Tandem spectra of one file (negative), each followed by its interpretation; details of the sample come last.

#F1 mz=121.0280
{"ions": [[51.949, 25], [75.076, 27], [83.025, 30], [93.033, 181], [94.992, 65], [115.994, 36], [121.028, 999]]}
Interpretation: Mass differences fit CO to 93.033. No confident formula. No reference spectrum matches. RT = 25.7 min CE 35.

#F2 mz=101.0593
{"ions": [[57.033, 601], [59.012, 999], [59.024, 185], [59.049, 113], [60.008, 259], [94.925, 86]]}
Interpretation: Mass differences fit C2H2O to 59.049, C3H6 to 59.012. No confident formula. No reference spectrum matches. RT = 27.1 min CE 35.

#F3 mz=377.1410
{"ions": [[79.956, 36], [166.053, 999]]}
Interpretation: Formula candidates: C23H22ClN2O-, score 0.31. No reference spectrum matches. RT = 27.7 min CE 35.

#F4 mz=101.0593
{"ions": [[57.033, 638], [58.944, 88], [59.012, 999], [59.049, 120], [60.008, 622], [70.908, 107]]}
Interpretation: Mass differences fit C3H6 to 59.012. No confident formula. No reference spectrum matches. The spectrum may be mixed. RT = 27.9 min CE 35.

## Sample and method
Species: Mus musculus
Mass spectrometer: Thermo Q Exactive Orbitrap
Treatment: 13C-glucose infusion of dam for 3 hours
Material: fetal heart
Genotype: Akita diabetic dam
Time: embryonic day 12
Health: diabetic pregnancy (hyperglycemic)
This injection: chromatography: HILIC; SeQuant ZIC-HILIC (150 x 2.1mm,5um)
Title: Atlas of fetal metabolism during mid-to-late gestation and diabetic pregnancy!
